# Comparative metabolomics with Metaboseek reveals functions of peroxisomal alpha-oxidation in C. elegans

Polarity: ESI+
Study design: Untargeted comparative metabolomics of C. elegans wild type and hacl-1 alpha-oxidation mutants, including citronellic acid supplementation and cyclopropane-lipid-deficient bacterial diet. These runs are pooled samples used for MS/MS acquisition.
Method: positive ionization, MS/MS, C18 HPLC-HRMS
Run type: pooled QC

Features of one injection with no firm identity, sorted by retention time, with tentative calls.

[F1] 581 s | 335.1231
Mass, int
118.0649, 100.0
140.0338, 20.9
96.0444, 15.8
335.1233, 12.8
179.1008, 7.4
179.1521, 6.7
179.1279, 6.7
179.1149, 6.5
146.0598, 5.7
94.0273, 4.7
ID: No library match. Ranked ion formulas (unconfirmed): C16H19N2O6+, score 0.66. Top candidate: [M+H]+ of C16H18N2O6. Assuming C16H19N2O6+: fragment formulas: 146.0598 C9H8NO+, 140.0338 C6H6NO3+, 118.0649 C8H8N+, 96.0444 C5H6NO+.

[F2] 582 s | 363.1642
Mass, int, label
69.0338, 100.0, C4H5O+
87.0442, 28.0, C4H7O2+
155.0698, 22.3, C8H11O3+
173.0806, 16.0, C8H13O4+
191.0907, 7.9, C8H15O5+
105.0544, 4.7, C4H9O3+
179.1664, 3.7, 
259.1169, 3.6, 
179.1575, 3.4, 
304.0396, 3.0, 
ID: [M+H]+ of C16H26O9, probably CC(O)CC(=O)OC(C)CC(=O)OC(C)CC(=O)OC(C)CC(=O)O. Estimated probability 0.71.
Structure candidates for C16H26O9 [M+H]+, most likely first: 71% CC(O)CC(=O)OC(C)CC(=O)OC(C)CC(=O)OC(C)CC(=O)O | 29% other

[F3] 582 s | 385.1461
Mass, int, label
385.1458, 100.0, C16H26NaO9+ (precursor)
213.0727, 17.1, C8H14NaO5+
195.0625, 15.0, C8H12NaO4+
299.1096, 14.4, C12H20NaO7+ (loss of C4H6O2)
281.0987, 13.5, C12H18NaO6+
179.1641, 2.1, 
179.1544, 1.4, 
267.0102, 1.3, 
123.9171, 1.0, 
322.3572, 1.0, 
ID: [M+Na]+ of C16H26O9, probably CC(O)CC(=O)OC(C)CC(=O)OC(C)CC(=O)OC(C)CC(=O)O. Class: Carboxylic acids and derivatives. Estimated probability 0.77.
Structure candidates for C16H26O9 [M+Na]+, most likely first: 77% CC(O)CC(=O)OC(C)CC(=O)OC(C)CC(=O)OC(C)CC(=O)O | 23% other

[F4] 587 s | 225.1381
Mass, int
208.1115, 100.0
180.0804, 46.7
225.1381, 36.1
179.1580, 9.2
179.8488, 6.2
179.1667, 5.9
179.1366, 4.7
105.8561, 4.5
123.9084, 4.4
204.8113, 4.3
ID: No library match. Ranked ion formulas (unconfirmed): C15H17N2+, score 0.96. Top candidate: [M+H]+ of C15H16N2. Assuming C15H17N2+: fragment formulas: 208.1115 C15H14N+, 180.0804 C13H10N+. Precursor loses NH3 to 208.1115, C2H7N to 180.0804.

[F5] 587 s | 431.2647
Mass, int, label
300.1699, 100.0, C17H22N3O2+
272.1750, 71.5, C16H22N3O+
159.0912, 68.7, C10H11N2+
255.1487, 47.2, C16H19N2O+
431.2643, 33.7, C23H35N4O4+ (precursor)
170.0593, 33.7, C11H8NO+
86.0964, 32.3, C5H12N+
130.0648, 30.9, C9H8N+
200.1427, 28.4, C14H18N+
187.0862, 17.4, C11H11N2O+
ID: Tentatively CCC(C)C(NC(=O)C(N)Cc1c[nH]c2ccccc12)C(=O)NC(CC(C)C)C(=O)O or a related isomer (C23H34N4O4, [M+H]+). Estimated probability 0.52.
Structure candidates for C23H34N4O4 [M+H]+, most likely first: 13% CCC(C)C(NC(=O)C(N)Cc1c[nH]c2ccccc12)C(=O)NC(CC(C)C)C(=O)O | 11% CCC(C)C(NC(=O)C(CC(C)C)NC(=O)C(N)Cc1c[nH]c2ccccc12)C(=O)O | 9% CCC(C)C(NC(=O)C(NC(=O)C(N)Cc1c[nH]c2ccccc12)C(C)CC)C(=O)O | 9% CC(C)CC(NC(=O)C(CC(C)C)NC(=O)C(N)Cc1c[nH]c2ccccc12)C(=O)O | 58% other

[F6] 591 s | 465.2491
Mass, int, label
300.1701, 100.0, C17H22N3O2+
141.1019, 85.2, C7H13N2O+
86.0965, 59.9, C5H12N+
272.1752, 36.5, C16H22N3O+
465.2488, 29.8, C26H33N4O4+ (precursor)
187.0862, 25.3, C11H11N2O+
159.0912, 16.4, C10H11N2+
132.0803, 11.5, C9H10N+
179.1523, 10.0, 
144.0807, 8.6, C10H10N+
ID: Tentatively CCC(C)C(N)C(=O)NC(Cc1c[nH]c2ccccc12)C(=O)NC(Cc1ccccc1)C(=O)O or a related isomer (C26H32N4O4, [M+H]+). Class: Polypeptides. Estimated probability 0.51.
Structure candidates for C26H32N4O4 [M+H]+, most likely first: 51% CCC(C)C(N)C(=O)NC(Cc1c[nH]c2ccccc12)C(=O)NC(Cc1ccccc1)C(=O)O | 4% CC(C)CC(N)C(=O)NC(Cc1c[nH]c2ccccc12)C(=O)NC(Cc1ccccc1)C(=O)O | 45% other

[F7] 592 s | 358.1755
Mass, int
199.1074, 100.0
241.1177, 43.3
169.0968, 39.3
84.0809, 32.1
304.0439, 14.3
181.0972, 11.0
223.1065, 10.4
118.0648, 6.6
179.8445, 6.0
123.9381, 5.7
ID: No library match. Ranked ion formulas (unconfirmed): C19H24N3O4+, score 0.72. Top candidate: [M+H]+ of C19H23N3O4. Assuming C19H24N3O4+: main product ions: 241.1177 C11H17N2O4+, 223.1065 C11H15N2O3+, 199.1074 C9H15N2O3+, 181.0972 C9H13N2O2+, 169.0968 C8H13N2O2+, 118.0648 C8H8N+, 84.0809 C5H10N+.

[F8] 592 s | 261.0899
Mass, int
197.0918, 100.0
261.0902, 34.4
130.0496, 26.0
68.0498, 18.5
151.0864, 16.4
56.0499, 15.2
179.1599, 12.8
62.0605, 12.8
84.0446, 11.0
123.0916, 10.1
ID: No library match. Ranked ion formulas (unconfirmed): C10H17N2O4S+, score 0.20. Low-mass fragments fit 151.0864 C8H11N2O+, 130.0496 C5H8NO3+, 123.0916 C7H11N2+, 84.0446 C4H6NO+.

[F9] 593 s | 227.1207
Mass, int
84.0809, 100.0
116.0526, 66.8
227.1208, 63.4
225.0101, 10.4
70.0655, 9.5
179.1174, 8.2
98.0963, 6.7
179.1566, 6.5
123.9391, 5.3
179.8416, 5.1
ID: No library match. Ranked ion formulas (unconfirmed): C11H19N2OS+, score 0.38. Low-mass fragments fit 98.0963 C6H12N+, 84.0809 C5H10N+. Commonly read as 84.0809 (lysine or pipecolate immonium), though other structures fit.

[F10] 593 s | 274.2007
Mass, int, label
256.1901, 100.0, C14H26NO3+ (loss of H2O)
62.0605, 34.8, C2H8NO+
238.1794, 31.3, C14H24NO2+ (loss of 2 H2O)
225.2694, 7.3, 
179.1622, 6.5, 
179.1004, 4.3, 
179.1710, 3.6, 
179.1140, 3.2, 
135.0813, 3.0, 
179.1404, 3.0, 
ID: C14H28NO4+; most likely C14H27NO4 as [M+H]+. No structure assigned. Estimated probability 0.81.

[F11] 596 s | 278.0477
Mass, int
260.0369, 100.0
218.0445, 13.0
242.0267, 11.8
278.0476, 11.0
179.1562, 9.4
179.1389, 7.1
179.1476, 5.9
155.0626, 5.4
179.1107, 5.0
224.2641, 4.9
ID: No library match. Ranked ion formulas (unconfirmed): C13H12NO4S+, score 0.83. Top candidate: [M+H]+ of C13H11NO4S. Assuming C13H12NO4S+: assigned ions: 260.0369 C13H10NO3S+, 242.0267 C13H8NO2S+, 218.0445 C11H8NO4+. Precursor loses H2O to 260.0369, 2 H2O to 242.0267.

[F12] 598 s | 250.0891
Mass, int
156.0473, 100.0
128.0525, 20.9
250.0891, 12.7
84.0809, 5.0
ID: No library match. Ranked ion formulas (unconfirmed): C13H16NO2S+, score 0.90. Top candidate: [M+H]+ of C13H15NO2S. Assuming C13H16NO2S+: fragment formulas: 156.0473 C7H10NOS+, 128.0525 C6H10NS+, 84.0809 C5H10N+.

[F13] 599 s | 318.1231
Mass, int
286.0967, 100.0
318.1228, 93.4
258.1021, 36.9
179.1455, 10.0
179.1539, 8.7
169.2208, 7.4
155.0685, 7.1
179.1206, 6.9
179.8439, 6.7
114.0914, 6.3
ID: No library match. Ranked ion formulas (unconfirmed): C19H16N3O2+, score 0.21. Precursor loses CH4O to 286.0967, C2H4O2 to 258.1021. Low-mass fragments fit 114.0914 C6H12NO+.

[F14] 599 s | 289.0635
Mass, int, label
229.0424, 100.0, C12H9N2OS+ (loss of C2H4O2)
257.0371, 97.5, C13H9N2O2S+ (loss of CH4O)
289.0638, 12.6, C14H13N2O3S+ (precursor)
179.1083, 8.2, 
179.1349, 8.1, 
124.0847, 7.2, 
85.8630, 6.9, 
226.8627, 6.9, 
179.1196, 6.5, 
149.1096, 5.0, 
ID: C14H13N2O3S+; most likely C14H12N2O3S as [M+H]+. No structure assigned. Estimated probability 0.79.

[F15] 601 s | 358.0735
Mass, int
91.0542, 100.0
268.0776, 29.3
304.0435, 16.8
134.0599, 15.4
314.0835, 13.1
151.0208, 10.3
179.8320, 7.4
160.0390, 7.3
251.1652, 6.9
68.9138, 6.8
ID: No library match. Ranked ion formulas (unconfirmed): C18H16NO5S+, score 0.33. Precursor loses CO2 to 314.0835. Low-mass fragments fit 91.0542 C7H7+. Commonly read as 91.0542 (benzyl or tropylium), though other structures fit.

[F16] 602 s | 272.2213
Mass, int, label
62.0605, 100.0, C2H8NO+
254.2108, 33.1, C15H28NO2+ (loss of H2O)
109.1010, 13.3, C8H13+
175.1476, 9.2, C13H19+ (loss of C2H11NO3)
272.2211, 6.7, C15H30NO3+ (precursor)
95.0855, 5.4, C7H11+
179.1366, 3.5, 
81.0701, 3.4, 
198.1490, 2.3, 
69.0702, 2.3, 
ID: C15H30NO3+; most likely C15H29NO3 as [M+H]+. No structure assigned. Estimated probability 0.85.
Structure candidates for C15H29NO3 [M+H]+, most likely first: 14% CC(=O)CCCCCCCCCCC(=O)NCCO (in silico) | 86% other

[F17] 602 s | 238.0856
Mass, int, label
121.0281, 100.0, C7H5O2+
238.0854, 50.0, C15H12NO2+ (precursor)
179.1579, 10.2, 
226.1715, 8.9, 
179.1085, 7.5, 
211.0875, 6.3, 
179.1665, 6.2, 
85.8648, 5.6, 
144.0441, 5.1, C9H6NO+ (loss of C6H6O)
179.1495, 5.1, 
ID: Ion formula probably C15H12NO2+. Estimated probability 0.73.

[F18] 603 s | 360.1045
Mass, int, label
143.0312, 100.0, C4H8NaO4+
360.1043, 89.1, C16H19NNaO7+ (precursor)
240.0625, 20.4, C12H11NNaO3+
179.1554, 4.8, 
228.2851, 3.0, 
179.1640, 3.0, 
124.0944, 2.8, 
75.9772, 2.5, 
189.7711, 2.5, 
135.0698, 2.5, 
ID: Ion formula probably C16H19NNaO7+. Estimated probability 0.70.

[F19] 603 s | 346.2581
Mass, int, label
62.0605, 100.0, C2H8NO+
310.2364, 57.6, C18H32NO3+ (loss of 2 H2O)
328.2471, 50.1, C18H34NO4+ (loss of H2O)
346.2576, 46.2, C18H36NO5+ (precursor)
216.1018, 24.2, 
292.2257, 24.1, C18H30NO2+ (loss of 3 H2O)
233.1282, 17.3, 
95.0855, 15.4, C7H11+
179.1480, 14.8, 
179.1249, 11.9, 
ID: C18H36NO5+; most likely C18H35NO5 as [M+H]+. No structure assigned. Estimated probability 0.83.
Structure candidates for C18H35NO5 [M+H]+, most likely first: 21% Broussonetine C, O=C(CCCO)CCCCCCCCCC1NC(CO)C(O)C1O | 15% Broussonetine D, O=C(CCCCO)CCCCCCCCC1NC(CO)C(O)C1O | 3% CC1NC(CCC(O)CCCCCCC(O)CC(=O)O)CCC1O | 61% other

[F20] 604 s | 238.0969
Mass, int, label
238.0968, 100.0, C14H12N3O+ (precursor)
211.0862, 20.4, C13H11N2O+ (loss of HCN)
56.0500, 14.2, C3H6N+
209.0703, 10.3, C13H9N2O+ (loss of CH3N)
221.0702, 8.3, C14H9N2O+ (loss of NH3)
121.0279, 5.3, 
179.1552, 3.6, 
155.0723, 3.3, C11H9N+•
179.1328, 3.3, 
198.0777, 3.2, C12H10N2O+•
ID: C14H12N3O+; most likely C14H11N3O as [M+H]+. No structure assigned. Estimated probability 0.82.

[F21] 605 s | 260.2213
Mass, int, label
62.0605, 100.0, C2H8NO+
242.2114, 22.7, C14H28NO2+ (loss of H2O)
179.1611, 10.0, 
179.1530, 9.9, 
158.1400, 5.5, 
257.8706, 5.2, 
179.1012, 5.2, 
75.9901, 5.1, 
86.0207, 4.9, 
82.8938, 4.9, 
ID: C14H30NO3+; most likely C14H29NO3 as [M+H]+. No structure assigned. Estimated probability 0.81.
Structure candidates for C14H29NO3 [M+H]+, most likely first: 13% CCCCCCCCCC(O)CC(=O)NCCO (in silico) | 87% other

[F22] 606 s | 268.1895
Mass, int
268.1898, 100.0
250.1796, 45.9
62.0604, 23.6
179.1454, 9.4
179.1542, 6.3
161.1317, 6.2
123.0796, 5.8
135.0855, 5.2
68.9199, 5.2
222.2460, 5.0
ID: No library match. No formula scored well. Precursor loses H2O to 250.1796. Low-mass fragments fit 161.1317 C12H17+.

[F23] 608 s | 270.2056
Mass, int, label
62.0605, 100.0, C2H8NO+
252.1950, 41.5, C15H26NO2+ (loss of H2O)
270.2055, 25.1, C15H28NO3+ (precursor)
133.1008, 12.9, C10H13+
173.1320, 10.8, C13H17+ (loss of C2H11NO3)
191.1425, 10.5, C13H19O+ (loss of C2H9NO2)
107.0853, 8.5, C8H11+
149.1323, 6.9, C11H17+
81.0700, 6.0, C6H9+
125.0958, 4.2, C8H13O+
ID: Tentatively the lipid NAE 13:2;O (C15H27NO3, [M+H]+). Estimated probability 0.77.

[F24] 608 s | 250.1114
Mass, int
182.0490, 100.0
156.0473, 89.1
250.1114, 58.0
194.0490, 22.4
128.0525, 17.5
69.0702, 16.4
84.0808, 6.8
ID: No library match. No formula scored well. Precursor loses C4H8 to 194.0490, C5H8 to 182.0490. Low-mass fragments fit 84.0808 C5H10N+, 69.0702 C5H9+.

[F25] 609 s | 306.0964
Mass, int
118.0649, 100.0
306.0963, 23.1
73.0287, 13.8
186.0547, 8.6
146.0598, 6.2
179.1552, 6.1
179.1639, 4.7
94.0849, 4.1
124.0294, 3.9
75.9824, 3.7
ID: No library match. Ranked ion formulas (unconfirmed): C15H16NO6+, score 0.90. Top candidate: [M+H]+ of C15H15NO6. Assuming C15H16NO6+: peaks explained: 186.0547 C11H8NO2+, 146.0598 C9H8NO+, 118.0649 C8H8N+, 73.0287 C3H5O2+.

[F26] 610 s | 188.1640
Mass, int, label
62.0605, 100.0, C2H8NO+
57.0704, 39.2, C4H9+
72.0811, 14.0, C4H10N+
127.1115, 8.2, C8H15O+ (loss of C2H7NO)
100.0757, 7.4, C5H10NO+ (loss of C5H12O)
171.1376, 6.8, C10H19O2+ (loss of NH3)
171.1488, 6.6, 
170.1535, 3.2, 
67.0546, 2.1, 
109.1010, 2.1, 
ID: [M+H]+ of C10H21NO2; best candidate, uncertain: NAE 8:0, CCCCCCCC(=O)NCCO. Estimated probability 0.66.
Structure candidates for C10H21NO2 [M+H]+, most likely first: 66% NAE 8:0, CCCCCCCC(=O)NCCO | 34% other

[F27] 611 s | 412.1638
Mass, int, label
412.1636, 100.0, C17H26N5O5S+ (precursor)
250.1114, 88.8, C11H16N5S+
182.0490, 29.6, C6H8N5S+
194.0493, 18.0, C7H8N5S+
179.1533, 4.1, C11H19N2+
304.0423, 3.0, 
179.1638, 2.6, 
103.0381, 2.3, 
179.8334, 2.2, 
192.1110, 2.1, 
ID: C17H26N5O5S+; most likely C17H25N5O5S as [M+H]+. No structure assigned. Estimated probability 0.87.
Structure candidates for C17H25N5O5S [M+H]+, most likely first: 21% CSc1nc(NCC=C(C)C)c2ncn(C3OC(CO)C(O)C(O)C3O)c2n1 (in silico) | 79% other

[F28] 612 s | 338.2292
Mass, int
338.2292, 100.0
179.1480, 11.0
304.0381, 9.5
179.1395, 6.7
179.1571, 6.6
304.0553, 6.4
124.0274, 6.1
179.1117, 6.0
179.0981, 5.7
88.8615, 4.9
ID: Composition C17H33NNaO4+; not identified further. This ion alone may not settle the call.

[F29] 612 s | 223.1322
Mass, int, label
223.1325, 100.0, C13H19O3+ (precursor)
179.1414, 16.8, 
125.0233, 14.8, C6H5O3+ (loss of C7H14)
69.0339, 14.0, C4H5O+
67.0546, 13.8, C5H7+
95.0491, 13.6, C6H7O+
81.0701, 12.2, C6H9+
109.1009, 11.9, C8H13+
179.1505, 11.6, 
179.0489, 10.1, 
ID: Composition C13H19O3+; not identified further. Estimated probability 0.93.

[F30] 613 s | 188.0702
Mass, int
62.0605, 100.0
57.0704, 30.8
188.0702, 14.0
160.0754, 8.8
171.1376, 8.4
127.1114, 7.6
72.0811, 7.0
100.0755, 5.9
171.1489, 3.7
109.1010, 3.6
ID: Ion formula probably C11H10NO2+.
